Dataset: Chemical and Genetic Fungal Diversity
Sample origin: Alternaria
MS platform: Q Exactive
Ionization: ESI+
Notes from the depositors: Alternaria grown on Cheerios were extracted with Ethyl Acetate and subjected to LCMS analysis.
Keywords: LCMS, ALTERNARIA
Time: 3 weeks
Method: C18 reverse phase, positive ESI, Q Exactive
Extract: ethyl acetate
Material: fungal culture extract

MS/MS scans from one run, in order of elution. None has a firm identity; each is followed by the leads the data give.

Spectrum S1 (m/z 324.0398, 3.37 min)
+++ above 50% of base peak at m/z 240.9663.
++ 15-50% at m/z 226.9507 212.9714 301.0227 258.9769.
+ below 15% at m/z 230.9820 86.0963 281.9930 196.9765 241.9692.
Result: Low-mass fragments fit 86.0963 C5H12N+. Formula candidates: C12H16Cl2NO5+ 0.16. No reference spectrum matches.

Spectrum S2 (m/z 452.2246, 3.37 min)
+++ above 50% of base peak at m/z 298.2006 [C16H28NO4+] 84.0806 [C5H10N+].
++ 15-50% at m/z 166.1587 [C11H20N+] 452.2262 [C21H35NNaO8+ (precursor)] 319.1532 [C18H23O5+] 123.1166 [C9H15+].
+ below 15% at m/z 299.2039 163.0723 [C8H12NaO2+] 239.1246 [C11H20NaO4+] 301.1429 [C18H21O4+].
Result: Tentatively COC(=O)CCC(=O)OCCN1C(C)(C)CC(OC(=O)CCC(=O)OC)CC1(C)C (C21H35NO8, [M+Na]+).
Chance of each structure for C21H35NO8 [M+Na]+: 0.51 COC(=O)CCC(=O)OCCN1C(C)(C)CC(OC(=O)CCC(=O)OC)CC1(C)C; 0.49 not listed

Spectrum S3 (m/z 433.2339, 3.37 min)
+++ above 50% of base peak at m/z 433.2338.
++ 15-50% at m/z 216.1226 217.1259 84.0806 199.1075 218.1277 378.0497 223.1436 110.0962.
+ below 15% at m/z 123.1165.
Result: Low-mass fragments fit 123.1165 C9H15+, 110.0962 C7H12N+, 84.0806 C5H10N+. Formula: undetermined. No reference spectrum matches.

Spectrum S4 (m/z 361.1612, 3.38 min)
+++ above 50% of base peak at m/z 361.1616 [C18H26NaO6+ (precursor)].
+ below 15% at m/z 193.0468 [C8H10NaO4+] 190.0835 192.0628 321.1307 [C15H22NaO6+] 130.0648 301.1433 [C18H21O4+] 319.1510 [C16H24NaO5+] 151.0728 [C7H12NaO2+] 145.1008 [C11H13+].
Result: Tentative composition C18H26NaO6+.

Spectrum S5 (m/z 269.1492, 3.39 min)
+++ above 50% of base peak at m/z 269.1506 [C13H21N2O4+ (precursor)].
++ 15-50% at m/z 224.1276 [C12H18NO3+] 223.1440 [C12H19N2O2+] 228.0602 246.0711.
+ below 15% at m/z 241.1540 [C12H21N2O3+] 138.1275 [C9H16N+] 198.1124 [C10H16NO3+] 194.0808 [C10H12NO3+] 178.1223 [C11H16NO+].
Result: Tentative composition C13H21N2O4+.

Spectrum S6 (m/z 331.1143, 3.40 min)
+++ above 50% of base peak at m/z 331.1153 [C16H20NaO6+ (precursor)].
++ 15-50% at m/z 165.0543 [C9H9O3+] 225.0752 [C11H13O5+].
+ below 15% at m/z 72.0443 223.0835 142.0497 158.0445 226.0787 313.1409 114.0548.
Result: Ion C16H20NaO6+, likely [M+Na]+ of C16H20O6; structure open. A better scan would help confirm this.
Chance of each structure for C16H20O6 [M+Na]+: 0.15 11-Hydroxycurvularin, CC1CCCC(O)CC(=O)c2c(O)cc(O)cc2CC(=O)O1; 0.85 not listed

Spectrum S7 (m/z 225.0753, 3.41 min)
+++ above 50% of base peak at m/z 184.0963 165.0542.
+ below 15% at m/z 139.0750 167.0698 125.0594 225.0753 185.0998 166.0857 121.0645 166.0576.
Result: Tentative composition C11H13O5+. Much of the strong signal is not assigned to this ion.

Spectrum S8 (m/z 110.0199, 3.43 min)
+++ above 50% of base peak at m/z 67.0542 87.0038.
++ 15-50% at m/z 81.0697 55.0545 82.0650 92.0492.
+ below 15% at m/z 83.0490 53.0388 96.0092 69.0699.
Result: Formula: undetermined. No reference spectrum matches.

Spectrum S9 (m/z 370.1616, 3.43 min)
+++ above 50% of base peak at m/z 370.1608 [C19H25NNaO5+ (precursor)].
++ 15-50% at m/z 136.0755 [C8H10NO+].
+ below 15% at m/z 151.0386 [C8H7O3+] 111.0438 [C6H7O2+] 95.0490 [C6H7O+] 326.1342 311.1837 352.1906 129.0544 163.1114.
Result: Tentative composition C19H25NNaO5+. This ion alone may not settle the call.

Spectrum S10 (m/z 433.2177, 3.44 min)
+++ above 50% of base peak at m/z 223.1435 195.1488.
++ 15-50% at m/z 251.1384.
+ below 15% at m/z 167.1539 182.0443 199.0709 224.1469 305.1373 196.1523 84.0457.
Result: Low-mass fragments fit 167.1539 C10H19N2+. Formula candidates: C20H37N2O4S2+ 0.23; C19H33N2O9+ 0.09; C20H29N6O5+ 0.09. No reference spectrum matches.

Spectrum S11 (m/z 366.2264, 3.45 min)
+++ above 50% of base peak at m/z 303.1583 [C18H23O4+].
++ 15-50% at m/z 95.0490 [C6H7O+] 348.1796 191.0699 [C11H11O3+] 154.0495 [C7H8NO3+].
+ below 15% at m/z 304.1617 330.1693 196.0966 [C10H14NO3+] 182.0444 [C8H8NO4+] 210.1120 [C11H16NO3+].
Result: Tentative composition C20H32NO5+.

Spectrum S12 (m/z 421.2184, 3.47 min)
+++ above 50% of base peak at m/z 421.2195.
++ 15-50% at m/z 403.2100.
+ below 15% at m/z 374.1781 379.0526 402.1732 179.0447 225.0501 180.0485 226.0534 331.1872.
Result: Tentative composition C21H34NaO7+.

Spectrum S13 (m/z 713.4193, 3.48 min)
+++ above 50% of base peak at m/z 216.1226 [C10H18NO4+].
++ 15-50% at m/z 298.2006 [C16H28NO4+] 713.4194 [C36H61N2O12+ (precursor)] 123.1166 [C9H15+] 84.0806 [C5H10N+] 159.0648 [C7H11O4+].
+ below 15% at m/z 499.3003 [C25H43N2O8+] 81.0697 [C6H9+] 166.1587 [C11H20N+] 115.0387 [C5H7O3+].
Result: Tentative composition C36H61N2O12+.

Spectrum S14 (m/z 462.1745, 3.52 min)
+++ above 50% of base peak at m/z 184.0965 [C9H14NO3+] 261.0753 [C14H13O5+].
++ 15-50% at m/z 217.0855 [C13H13O3+] 420.0969 378.0494 421.0997 379.0530.
+ below 15% at m/z 235.0958 [C13H15O4+] 243.0644 [C14H11O4+] 417.2481.
Result: Ion C23H28NO9+, likely [M+H]+ of C23H27NO9; structure open.

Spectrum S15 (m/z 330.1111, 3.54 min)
+++ above 50% of base peak at m/z 227.0844 [C10H15N2O2S+] 284.1057 [C12H18N3O3S+].
++ 15-50% at m/z 184.0788 [C9H14NOS+] 144.0805 [C10H10N+] 255.0793 [C11H15N2O3S+] 330.1114 [C13H20N3O5S+ (precursor)] 170.1537 [C10H20NO+].
+ below 15% at m/z 129.0545 [C6H9O3+] 312.1008 [C13H18N3O4S+] 199.0898 [C9H15N2OS+].
Result: Tentative composition C13H20N3O5S+.

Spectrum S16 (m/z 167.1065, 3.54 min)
+++ above 50% of base peak at m/z 121.1010 [C9H13+] 167.1062 [C10H15O2+ (precursor)] 125.0595 [C7H9O2+] 79.0541 [C6H7+] 149.0595 93.0697 [C7H9+].
++ 15-50% at m/z 149.0958 [C10H13O+] 107.0853 [C8H11+] 84.9595 81.0698 [C6H9+].
Result: Ion C10H15O2+, likely [M+H]+ of C10H14O2; structure open.

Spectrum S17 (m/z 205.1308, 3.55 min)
+++ above 50% of base peak at m/z 205.1312 [C10H18N2NaO+ (precursor)] 178.1200 [C9H17NNaO+].
++ 15-50% at m/z 188.0340.
+ below 15% at m/z 177.0907 145.0648 145.1010 187.0748 145.0838 159.0803 159.1164.
Result: Tentative composition C10H18N2NaO+. A better scan would help confirm this.

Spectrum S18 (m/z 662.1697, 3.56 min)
+++ above 50% of base peak at m/z 261.0752 [C14H13O5+] 305.0647 [C15H13O7+] 323.0753 [C15H15O8+].
++ 15-50% at m/z 263.0545 [C13H11O6+] 219.0647 [C12H11O4+].
+ below 15% at m/z 269.0439 [C15H9O5+] 306.0680 243.0646 [C14H11O4+] 262.0787 324.0787.
Result: Tentative composition C30H32NO16+. This ion alone may not settle the call.

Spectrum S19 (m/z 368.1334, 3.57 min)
+++ above 50% of base peak at m/z 154.0495 [C7H8NO3+] 210.1121 [C11H16NO3+].
++ 15-50% at m/z 196.0965 [C10H14NO3+] 190.0232.
+ below 15% at m/z 349.1738 168.0651 [C8H10NO3+] 178.0975 168.1017 [C9H14NO2+] 155.0531 258.0492.
Result: Tentative composition C17H22NO8+. A better scan would help confirm this.

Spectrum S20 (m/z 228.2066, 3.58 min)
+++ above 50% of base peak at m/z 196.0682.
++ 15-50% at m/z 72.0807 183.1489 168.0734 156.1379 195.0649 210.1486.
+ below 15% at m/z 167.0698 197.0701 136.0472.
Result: Ion formula C12H26N3O+; adduct and structure open. A better scan would help confirm this. Much of the strong signal is not assigned to this ion.

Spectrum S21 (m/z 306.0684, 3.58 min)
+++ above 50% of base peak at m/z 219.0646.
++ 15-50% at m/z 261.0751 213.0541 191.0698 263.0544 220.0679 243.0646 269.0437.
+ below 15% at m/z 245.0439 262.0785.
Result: Ion C15H13O7+, likely [M+H]+ of C15H12O7; structure open. The selected precursor is its M+1 isotope peak.

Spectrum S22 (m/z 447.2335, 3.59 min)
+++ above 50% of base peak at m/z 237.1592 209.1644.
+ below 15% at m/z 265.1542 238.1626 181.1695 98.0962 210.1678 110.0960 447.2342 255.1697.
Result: Low-mass fragments fit 110.0960 C7H12N+, 98.0962 C6H12N+. Formula candidates: C20H35N2O9+ 0.10. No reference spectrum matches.

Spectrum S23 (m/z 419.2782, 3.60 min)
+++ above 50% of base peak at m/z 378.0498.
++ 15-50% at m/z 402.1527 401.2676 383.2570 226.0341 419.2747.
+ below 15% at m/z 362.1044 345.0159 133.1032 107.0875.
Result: Tentative composition C25H39O5+. A better scan would help confirm this. Much of the strong signal is not assigned to this ion.

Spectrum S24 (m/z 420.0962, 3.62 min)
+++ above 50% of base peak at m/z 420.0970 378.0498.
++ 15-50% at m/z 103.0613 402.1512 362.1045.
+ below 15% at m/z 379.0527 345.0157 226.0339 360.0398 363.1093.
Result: Likely iron adduct ion: FeC18H24N2O6+.

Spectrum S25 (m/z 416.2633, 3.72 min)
+++ above 50% of base peak at m/z 345.2052 [C21H29O4+] 247.1688 201.1635 [C15H21+] 187.1479 [C14H19+] 363.2159 [C21H31O5+].
++ 15-50% at m/z 159.1166 [C12H15+] 327.1948 [C21H27O3+] 229.1582 145.1010 [C11H13+] 205.1583 [C14H21O+].
Result: Ion C21H38NO7+, likely [M+NH4]+ of C21H34O7; structure open.

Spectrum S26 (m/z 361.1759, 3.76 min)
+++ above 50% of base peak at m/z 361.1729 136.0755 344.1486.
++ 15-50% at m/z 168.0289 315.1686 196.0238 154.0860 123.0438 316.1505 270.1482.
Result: Losses from the precursor: NH3 to 344.1486. Formula candidates: C19H25N2O5+ 0.80. Top candidate: [M+H]+ of C19H24N2O5. Under C19H25N2O5+: fragments: 344.1486 C19H22NO5+, 315.1686 C18H23N2O3+, 270.1482 C17H20NO2+, 196.0238 C8H6NO5+, 168.0289 C7H6NO4+, 154.0860 C8H12NO2+, 136.0755 C8H10NO+, 123.0438 C7H7O2+. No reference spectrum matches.

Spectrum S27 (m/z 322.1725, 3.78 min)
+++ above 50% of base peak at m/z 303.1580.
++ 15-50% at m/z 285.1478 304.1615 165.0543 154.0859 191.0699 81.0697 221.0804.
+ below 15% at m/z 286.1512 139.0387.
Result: Tentative composition C18H25O5+. The selected precursor is its M+1 isotope peak.

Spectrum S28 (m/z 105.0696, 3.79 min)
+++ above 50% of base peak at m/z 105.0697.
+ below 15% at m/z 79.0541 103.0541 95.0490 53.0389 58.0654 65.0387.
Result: Ion formula C8H9+; adduct and structure open.

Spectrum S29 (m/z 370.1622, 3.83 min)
+++ above 50% of base peak at m/z 370.1615 [C19H25NNaO5+ (precursor)].
+ below 15% at m/z 211.1074 352.1513 [C19H23NNaO4+] 169.0968 330.1692 [C19H24NO4+] 324.1909 86.0962 [C5H12N+] 210.0369 [C7H9NNaO5+] 141.1019 178.0974.
Result: Tentative composition C19H25NNaO5+.

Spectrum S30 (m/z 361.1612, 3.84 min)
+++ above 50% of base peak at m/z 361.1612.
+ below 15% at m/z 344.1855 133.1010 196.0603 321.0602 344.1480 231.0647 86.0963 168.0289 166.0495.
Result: Low-mass fragments fit 133.1010 C10H13+, 86.0963 C5H12N+. Formula: undetermined. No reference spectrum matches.

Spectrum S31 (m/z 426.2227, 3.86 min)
+++ above 50% of base peak at m/z 385.1725.
++ 15-50% at m/z 281.1490 [C14H21N2O4+] 197.1282 [C10H17N2O2+] 309.1438 [C15H21N2O5+] 263.1386 [C14H19N2O3+].
+ below 15% at m/z 386.1755 426.2213 [C20H32N3O7+ (precursor)] 235.1436 [C13H19N2O2+] 282.1524 267.1333.
Result: Tentative composition C20H32N3O7+.

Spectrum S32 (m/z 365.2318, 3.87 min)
+++ above 50% of base peak at m/z 319.1531 329.2102 [C21H29O3+] 189.1634 [C14H21+].
++ 15-50% at m/z 347.2208 [C21H31O4+] 320.1564 123.0437 [C7H7O2+] 121.1009 [C9H13+] 181.0491 [C9H9O4+] 141.0543 [C7H9O3+] 119.0853 [C9H11+].
Result: Ion C21H33O5+, likely [M+H]+ of C21H32O5; structure open.

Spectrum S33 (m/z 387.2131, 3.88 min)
+++ above 50% of base peak at m/z 387.2137 [C21H32NaO5+ (precursor)].
++ 15-50% at m/z 247.1664 [C14H24NaO2+].
+ below 15% at m/z 248.1698 369.0894 367.1537 138.0549 376.1579 181.1219 344.1459 69.0447.
Result: Ion C21H32NaO5+, likely [M+Na]+ of C21H32O5; structure open. A better scan would help confirm this.

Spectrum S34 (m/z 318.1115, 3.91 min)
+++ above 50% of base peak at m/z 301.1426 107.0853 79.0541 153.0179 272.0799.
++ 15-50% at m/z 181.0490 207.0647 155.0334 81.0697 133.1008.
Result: Likely calcium adduct ion: CaC14H20N3O3+.
